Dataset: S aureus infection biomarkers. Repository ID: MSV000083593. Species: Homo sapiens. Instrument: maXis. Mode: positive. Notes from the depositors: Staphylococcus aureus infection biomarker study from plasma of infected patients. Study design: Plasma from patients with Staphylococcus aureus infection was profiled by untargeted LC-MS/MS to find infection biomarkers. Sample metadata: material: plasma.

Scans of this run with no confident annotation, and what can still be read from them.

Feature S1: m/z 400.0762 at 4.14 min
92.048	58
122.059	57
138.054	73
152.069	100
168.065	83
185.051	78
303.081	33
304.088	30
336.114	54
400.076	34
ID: Fragments: 336.114 C16H16F2N3O3+, 92.048 C6H6N+. [M+H]+ of C16H15F2N3O5S, probably COc1ccnc(CS(=O)(=O)c2nc3ccc(OC(F)F)cc3[nH]2)c1OC. Likely class: Benzimidazoles.
Chance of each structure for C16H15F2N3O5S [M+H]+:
  COc1ccnc(CS(=O)(=O)c2nc3ccc(OC(F)F)cc3[nH]2)c1OC: 80%
  something else: 20%

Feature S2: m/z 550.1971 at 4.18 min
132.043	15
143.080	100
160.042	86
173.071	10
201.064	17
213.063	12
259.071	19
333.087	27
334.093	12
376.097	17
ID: Assigned ions: 173.071 C10H9N2O+, 160.042 C6H10NO2S+, 143.080 C6H11N2O2+, 132.043 C8H6NO+. Tentatively CCN1CCN(C(=O)NC(C(=O)NC(C(=O)OC)C2NC(C(=O)O)C(C)(C)S2)c2ccccc2)C(=O)C1=O or a related isomer (C24H31N5O8S, [M+H]+). Likely class: Carboxylic acids and derivatives.
Chance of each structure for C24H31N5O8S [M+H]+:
  CCN1CCN(C(=O)NC(C(=O)NC(C(=O)OC)C2NC(C(=O)O)C(C)(C)S2)c2ccccc2)C(=O)C1=O: 63%
  something else: 37%

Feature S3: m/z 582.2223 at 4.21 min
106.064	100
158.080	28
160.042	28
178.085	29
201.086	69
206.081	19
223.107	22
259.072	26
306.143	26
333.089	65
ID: Fragments: 201.086 C8H13N2O4+, 178.085 C10H12NO2+, 106.064 C7H8N+. Best ion formula, uncertain: C25H36N5O9S+.

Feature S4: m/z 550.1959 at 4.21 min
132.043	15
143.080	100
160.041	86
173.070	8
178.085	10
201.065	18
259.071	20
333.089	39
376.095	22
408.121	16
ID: Peaks explained: 160.041 C6H10NO2S+, 143.080 C6H11N2O2+, 132.043 C8H6NO+. Tentatively CCN1CCN(C(=O)NC(C(=O)NC(C(=O)OC)C2NC(C(=O)O)C(C)(C)S2)c2ccccc2)C(=O)C1=O or a related isomer (C24H31N5O8S, [M+H]+). Likely class: Carboxylic acids and derivatives.
Chance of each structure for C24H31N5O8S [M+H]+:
  CCN1CCN(C(=O)NC(C(=O)NC(C(=O)OC)C2NC(C(=O)O)C(C)(C)S2)c2ccccc2)C(=O)C1=O: 64%
  something else: 36%

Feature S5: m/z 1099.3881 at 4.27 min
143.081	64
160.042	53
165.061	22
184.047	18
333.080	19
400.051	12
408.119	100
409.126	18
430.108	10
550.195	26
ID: Best ion formula, uncertain: C48H63N10O16S2+.
Chance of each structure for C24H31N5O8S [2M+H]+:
  CCN1CCN(C(=O)NC(C(=O)NC(C(=O)OC)C2NC(C(=O)O)C(C)(C)S2)c2ccccc2)C(=O)C1=O: 30%
  something else: 70%

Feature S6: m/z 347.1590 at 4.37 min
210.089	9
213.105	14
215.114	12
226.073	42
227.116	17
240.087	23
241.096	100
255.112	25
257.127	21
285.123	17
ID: Losses from the precursor: C5H8O4 to 215.114. Main product ions: 257.127 C15H17N2O2+, 255.112 C15H15N2O2+, 241.096 C14H13N2O2+, 240.087 C11H14NO5+. Best ion formula, uncertain: C18H23N2O5+.

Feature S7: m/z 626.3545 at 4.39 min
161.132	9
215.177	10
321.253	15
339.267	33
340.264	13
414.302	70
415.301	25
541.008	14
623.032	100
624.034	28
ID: Fragment formulas: 414.302 C26H40NO3+, 340.264 C23H34NO+, 339.267 C24H35O+, 321.253 C24H33+, 215.177 C16H23+, 161.132 C12H17+. Ion C32H52NO11+, likely [M+H]+ of C32H51NO11; structure open.
Chance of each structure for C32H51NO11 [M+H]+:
  Glycochenodeoxycholic acid 3-glucuronide, CC(CCC(=O)NCC(=O)O)C1CCC2C3C(O)CC4CC(OC5OC(C(=O)O)C(O)C(O)C5O)CCC4(C)C3CCC12C: 32%
  CC(CCC(=O)NCC(=O)O)C1CCC2C3CCC4CC(OC5OC(C(=O)O)C(O)C(O)C5O)CCC4(C)C3CC(O)C12C (in silico): 10%
  something else: 58%

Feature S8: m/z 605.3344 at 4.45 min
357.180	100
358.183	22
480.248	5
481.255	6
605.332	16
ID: Ion C34H45N4O6+, likely [M+H]+ of C34H44N4O6; structure open. Likely class: Tetrapyrroles and derivatives.
Chance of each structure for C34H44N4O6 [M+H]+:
  C=CC1=C(C)C(Cc2[nH]c(CC3N=C(CC4NC(=O)C(C)C4=CC)C(C)=C3CCC(=O)O)c(CCC(=O)OC)c2C)NC1=O: 14%
  something else: 86%

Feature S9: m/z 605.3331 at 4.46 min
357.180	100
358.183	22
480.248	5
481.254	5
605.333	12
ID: Ion C34H45N4O6+, likely [M+H]+ of C34H44N4O6; structure open. Likely class: Tetrapyrroles and derivatives.

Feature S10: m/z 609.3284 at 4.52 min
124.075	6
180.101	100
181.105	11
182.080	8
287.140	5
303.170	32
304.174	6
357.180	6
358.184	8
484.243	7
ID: Main product ions: 358.184 C17H28NO7+, 182.080 C9H12NO3+, 180.101 C10H14NO2+. Ion C33H45N4O7+, likely [M+H]+ of C33H44N4O7; structure open. Likely class: Tetrapyrroles and derivatives.
Chance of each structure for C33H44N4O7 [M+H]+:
  CCC1=C(C)C(Cc2[nH]c(Cc3[nH]c(CC4NC(=O)C(C)=C4CCO)c(C)c3CCC(=O)O)c(CCC(=O)O)c2C)NC1=O: 30%
  CC=C1C(=O)NC(Cc2[nH]c(Cc3[nH]c(=CC4NC(=O)C(C)C4CC)c(=CO)c3CCC(=O)O)c(CCC(=O)O)c2C)C1C: 4%
  CCC1C(=O)NC(Cc2[nH]c(Cc3[nH]c(C=C4NC(=O)C(C)C4CC)c(C)c3CCC(=O)O)c(CCC(=O)O)c2C)C1=CO: 4%
  something else: 62%

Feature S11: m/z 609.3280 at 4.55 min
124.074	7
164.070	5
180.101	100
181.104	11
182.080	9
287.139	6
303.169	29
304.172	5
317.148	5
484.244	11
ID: Fragments: 303.169 C17H23N2O3+, 182.080 C9H12NO3+, 180.101 C10H14NO2+, 124.074 C7H10NO+. Ion C33H45N4O7+, likely [M+H]+ of C33H44N4O7; structure open. Likely class: Tetrapyrroles and derivatives.
Chance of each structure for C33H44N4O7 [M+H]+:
  CCC1=C(C)C(Cc2[nH]c(Cc3[nH]c(CC4NC(=O)C(C)=C4CCO)c(C)c3CCC(=O)O)c(CCC(=O)O)c2C)NC1=O: 30%
  CC=C1C(=O)NC(Cc2[nH]c(Cc3[nH]c(=CC4NC(=O)C(C)C4CC)c(=CO)c3CCC(=O)O)c(CCC(=O)O)c2C)C1C: 4%
  CCC1C(=O)NC(Cc2[nH]c(Cc3[nH]c(C=C4NC(=O)C(C)C4CC)c(C)c3CCC(=O)O)c(CCC(=O)O)c2C)C1=CO: 4%
  something else: 62%

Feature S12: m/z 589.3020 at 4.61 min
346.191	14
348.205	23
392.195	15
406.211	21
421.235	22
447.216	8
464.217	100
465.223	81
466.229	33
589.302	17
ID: Assigned ions: 465.223 C28H33O6+, 348.205 C22H26N3O+, 346.191 C22H24N3O+. Ion C33H41N4O6+, likely [M+H]+ of C33H40N4O6; structure open. Likely class: Tetrapyrroles and derivatives.
Chance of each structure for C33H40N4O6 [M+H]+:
  CC=C1C(=CC2=NC(=Cc3[nH]c(CC4NC(=O)C(CC)=C4C)c(C)c3CCC(=O)O)C(CCC(=O)O)=C2C)NC(=O)C1C (in silico): 13%
  something else: 87%

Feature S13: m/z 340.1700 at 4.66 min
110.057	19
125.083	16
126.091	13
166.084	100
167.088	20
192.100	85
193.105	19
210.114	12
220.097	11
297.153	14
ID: Candidate ion formulas, none certain: C16H26N3O3S+, score 0.13.

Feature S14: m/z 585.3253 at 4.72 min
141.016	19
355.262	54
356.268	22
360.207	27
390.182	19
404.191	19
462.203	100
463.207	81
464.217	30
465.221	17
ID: Composition C30H49O11+; not identified further. A better scan would help confirm this.

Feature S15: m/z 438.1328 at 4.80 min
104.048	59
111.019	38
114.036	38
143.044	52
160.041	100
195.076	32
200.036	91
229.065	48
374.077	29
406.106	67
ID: Losses from the precursor: CH4O to 406.106. Peaks explained: 406.106 C18H20N3O6S+, 200.036 C8H10NO3S+, 160.041 C6H10NO2S+, 104.048 C7H6N+. Ion C19H24N3O7S+, likely [M+H]+ of C19H23N3O7S; structure open.

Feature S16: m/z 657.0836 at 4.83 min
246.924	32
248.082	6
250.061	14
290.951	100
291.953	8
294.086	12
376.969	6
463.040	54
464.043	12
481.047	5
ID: Candidate ion formulas, none certain: C26H26O18P+, score 0.14.

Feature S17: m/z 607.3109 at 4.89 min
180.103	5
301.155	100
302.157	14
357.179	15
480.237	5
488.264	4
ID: Assigned ions: 488.264 C27H38NO7+, 480.237 C28H34NO6+. Ion C33H43N4O7+, likely [M+H]+ of C33H42N4O7; structure open. Likely class: Tetrapyrroles and derivatives.
Chance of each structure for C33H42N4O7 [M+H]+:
  C=CC1=C(C)C(Cc2[nH]c(Cc3[nH]c(C=C4NC(=O)C(C)C4CCO)c(C)c3CCC(=O)O)c(CCC(=O)O)c2C)NC1=O: 8%
  CC=C1C(=O)NC(Cc2[nH]c(Cc3[nH]c(C=C4NC(=O)C(C)C4CC)c(C)c3CCC(=O)O)c(CCC(=O)O)c2C)C1=CO: 5%
  C=CC1=C(C)C(Cc2[nH]c(Cc3[nH]c(CC4NC(=O)C(C)=C4C(C)O)c(C)c3CCC(=O)O)c(CCC(=O)O)c2C)NC1=O (in silico): 3%
  something else: 84%

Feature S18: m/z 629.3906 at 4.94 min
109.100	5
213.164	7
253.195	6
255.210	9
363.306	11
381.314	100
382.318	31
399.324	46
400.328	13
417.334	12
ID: Peaks explained: 417.334 C27H45O3+, 399.324 C27H43O2+. Ion C33H57O11+, likely [M+H]+ of C33H56O11; structure open. Much of the strong signal is not assigned to this ion.

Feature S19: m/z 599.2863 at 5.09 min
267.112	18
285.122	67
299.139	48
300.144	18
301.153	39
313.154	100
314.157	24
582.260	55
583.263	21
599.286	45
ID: Losses from the precursor: NH3 to 582.260. Peaks explained: 582.260 C34H36N3O6+, 301.153 C17H21N2O3+, 285.122 C16H17N2O3+, 267.112 C16H15N2O2+. Tentatively C=CC1=C(C)C(=Cc2[nH]c(Cc3[nH]c(C=C4NC(=O)C(C)=C4C=C)c(C)c3CCC(=O)O)c(CCC(=O)OC)c2C)NC1=O or a related isomer (C34H38N4O6, [M+H]+). Likely class: Tetrapyrroles and derivatives.
Chance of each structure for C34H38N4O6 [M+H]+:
  C=CC1=C(C)C(=Cc2[nH]c(Cc3[nH]c(C=C4NC(=O)C(C)=C4C=C)c(C)c3CCC(=O)O)c(CCC(=O)OC)c2C)NC1=O: 10%
  C=CC1=C(C)C(=O)NC1=Cc1[nH]c(Cc2[nH]c(C=C3NC(=O)C(C)=C3C=C)c(C)c2CCC(=O)OC)c(CCC(=O)O)c1C: 4%
  something else: 86%

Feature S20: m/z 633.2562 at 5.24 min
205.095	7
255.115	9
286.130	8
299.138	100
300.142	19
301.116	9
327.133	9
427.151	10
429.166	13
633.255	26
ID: Best ion formula, uncertain: C33H37N4O9+.

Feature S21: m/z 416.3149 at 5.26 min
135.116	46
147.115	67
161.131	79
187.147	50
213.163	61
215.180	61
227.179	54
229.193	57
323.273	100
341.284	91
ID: Losses from the precursor: C2H5NO2 to 341.284. Fragments: 341.284 C24H37O+, 323.273 C24H35+, 215.180 C16H23+, 213.163 C16H21+, 161.131 C12H17+, 147.115 C11H15+. Likely Glycolithocholic acid, CC(CCC(=O)NCC(=O)O)C1CCC2C3CCC4CC(O)CCC4(C)C3CCC12C or a close isomer (C26H43NO4, [M+H-H2O]+). Likely class: Steroids and steroid derivatives.
Chance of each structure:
  Glycolithocholic acid, CC(CCC(=O)NCC(=O)O)C1CCC2C3CCC4CC(O)CCC4(C)C3CCC12C as [M+H-H2O]+: 31%
  CC(CCC(=O)NCC(=O)O)C1CCC2C3CCC4CC=CCC4(C)C3CCC12C as [M+H]+ (in silico): 3%
  something else: 66%

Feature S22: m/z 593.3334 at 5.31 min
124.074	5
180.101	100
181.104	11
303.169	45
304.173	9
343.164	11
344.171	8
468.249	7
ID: Tentatively Urobilinogen, CCC1=C(C)C(Cc2[nH]c(Cc3[nH]c(CC4NC(=O)C(C)=C4CC)c(C)c3CCC(=O)O)c(CCC(=O)O)c2C)NC1=O (C33H44N4O6, [M+H]+). Likely class: Tetrapyrroles and derivatives.
Chance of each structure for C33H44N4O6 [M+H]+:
  Urobilinogen, CCC1=C(C)C(Cc2[nH]c(Cc3[nH]c(CC4NC(=O)C(C)=C4CC)c(C)c3CCC(=O)O)c(CCC(=O)O)c2C)NC1=O: 65%
  CCC1=C(C)C(Cc2[nH]c(Cc3[nH]c(CC4NC(=O)C(CC)=C4C)c(C)c3CCC(=O)O)c(CCC(=O)O)c2C)NC1=O: 6%
  something else: 29%

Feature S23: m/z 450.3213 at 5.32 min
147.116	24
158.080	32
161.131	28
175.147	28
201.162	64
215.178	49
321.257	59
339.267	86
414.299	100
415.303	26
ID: Losses from the precursor: 2 H2O to 414.299. Fragment formulas: 414.299 C26H40NO3+, 339.267 C24H35O+, 201.162 C15H21+. [M+H]+ of C26H43NO5, probably Glycoursodeoxycholic acid, CC(CCC(=O)NCC(=O)O)C1CCC2C3C(O)CC4CC(O)CCC4(C)C3CCC12C.
Chance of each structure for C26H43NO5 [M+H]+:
  Glycoursodeoxycholic acid, CC(CCC(=O)NCC(=O)O)C1CCC2C3C(O)CC4CC(O)CCC4(C)C3CCC12C: 83%
  glycodeoxycholic acid, CC(CCC(=O)NCC(=O)O)C1CCC2C3CCC4CC(O)CCC4(C)C3CC(O)C12C: 3%
  something else: 14%

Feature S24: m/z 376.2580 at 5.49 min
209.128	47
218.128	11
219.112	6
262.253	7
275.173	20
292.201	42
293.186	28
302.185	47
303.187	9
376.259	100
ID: Fragment formulas: 302.185 C17H24N3O2+, 292.201 C16H26N3O2+, 209.128 C11H17N2O2+. [M+H]+ of C21H33N3O3, probably CC(C)(C)C(=O)Nc1cc(NC(=O)C(C)(C)C)cc(NC(=O)C(C)(C)C)c1. Likely class: Benzene and substituted derivatives.
Chance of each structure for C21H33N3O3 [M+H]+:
  CC(C)(C)C(=O)Nc1cc(NC(=O)C(C)(C)C)cc(NC(=O)C(C)(C)C)c1: 70%
  something else: 30%

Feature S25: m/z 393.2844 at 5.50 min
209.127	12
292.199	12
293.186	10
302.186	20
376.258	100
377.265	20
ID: Losses from the precursor: NH3 to 376.258. Main product ions: 376.258 C21H34N3O3+, 293.186 C16H25N2O3+, 292.199 C16H26N3O2+, 209.127 C11H17N2O2+. Tentatively CC(C)(C)C(=O)Nc1cc(NC(=O)C(C)(C)C)cc(NC(=O)C(C)(C)C)c1 (C21H33N3O3, [M+NH4]+). Likely class: Benzene and substituted derivatives.
Chance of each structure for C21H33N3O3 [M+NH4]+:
  CC(C)(C)C(=O)Nc1cc(NC(=O)C(C)(C)C)cc(NC(=O)C(C)(C)C)c1: 67%
  N-[3,5-bis(2-methylbutanoylamino)phenyl]-2-methylbutanamide, CCC(C)C(=O)Nc1cc(NC(=O)C(C)CC)cc(NC(=O)C(C)CC)c1: 5%
  something else: 28%

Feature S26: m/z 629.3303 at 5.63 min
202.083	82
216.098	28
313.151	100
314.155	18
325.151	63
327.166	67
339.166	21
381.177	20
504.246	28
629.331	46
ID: Ion C34H46N4NaO6+, likely [M+Na]+ of C34H46N4O6; structure open. Likely class: Tetrapyrroles and derivatives.
Chance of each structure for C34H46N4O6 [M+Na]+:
  CCC1=C(C)C(C(C)c2[nH]c(Cc3[nH]c(CC4NC(=O)C(C)=C4CC)c(C)c3CCC(=O)O)c(CCC(=O)O)c2C)NC1=O: 16%
  something else: 84%

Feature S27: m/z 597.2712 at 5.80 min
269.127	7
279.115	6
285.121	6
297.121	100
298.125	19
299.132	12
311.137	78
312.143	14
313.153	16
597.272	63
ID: Ion C34H37N4O6+, likely [M+H]+ of C34H36N4O6; structure open. Likely class: Tetrapyrroles and derivatives.
Chance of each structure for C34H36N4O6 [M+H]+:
  C=CC1=C(C)C(C=c2[nH]c(=Cc3[nH]c(C=C4NC(=O)C(C)=C4C=C)c(C)c3CCC(=O)O)c(CCC(=O)OC)c2C)=NC1=O (in silico): 5%
  C=CC1=C(C)C(C=c2[nH]c(=Cc3[nH]c(C=C4NC(=O)C(C)=C4C=C)c(C)c3CCC(=O)OC)c(CCC(=O)O)c2C)=NC1=O (in silico): 5%
  something else: 90%

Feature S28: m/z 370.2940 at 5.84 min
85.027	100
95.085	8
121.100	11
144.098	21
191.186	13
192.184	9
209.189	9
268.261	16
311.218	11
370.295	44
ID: Losses from the precursor: C3H9N to 311.218. Main product ions: 268.261 C17H34NO+, 85.027 C4H5O2+. Tentatively the lipid CAR 14:1 (C21H40NO4, [M]+).

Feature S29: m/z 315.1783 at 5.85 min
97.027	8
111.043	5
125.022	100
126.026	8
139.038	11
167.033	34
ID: Peaks explained: 167.033 C8H7O4+, 139.038 C7H7O3+, 125.022 C6H5O3+. Best ion formula, uncertain: C16H27O6+.

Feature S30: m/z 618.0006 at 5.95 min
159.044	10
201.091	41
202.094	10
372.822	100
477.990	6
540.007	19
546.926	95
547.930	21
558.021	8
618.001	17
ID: Reads as inorganic or metal-containing ion.

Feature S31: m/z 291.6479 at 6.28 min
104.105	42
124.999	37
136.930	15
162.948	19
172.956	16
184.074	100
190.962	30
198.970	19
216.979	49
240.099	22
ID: Unassigned.

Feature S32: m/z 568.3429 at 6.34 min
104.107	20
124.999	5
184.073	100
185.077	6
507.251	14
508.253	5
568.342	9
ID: Main product ions: 124.999 C2H6O4P+, 104.107 C5H14NO+. Likely the lipid LPC 22:6 (C30H50NO7P, [M+H]+).

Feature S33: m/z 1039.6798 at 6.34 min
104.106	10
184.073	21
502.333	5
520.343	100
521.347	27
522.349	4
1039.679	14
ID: Best ion formula, uncertain: C52H101N2O14P2+. Much of the strong signal is not assigned to this ion.

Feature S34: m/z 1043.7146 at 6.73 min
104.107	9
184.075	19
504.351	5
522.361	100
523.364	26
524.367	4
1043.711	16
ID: Composition C52H105N2O14P2+; not identified further. Much of the strong signal is not assigned to this ion.
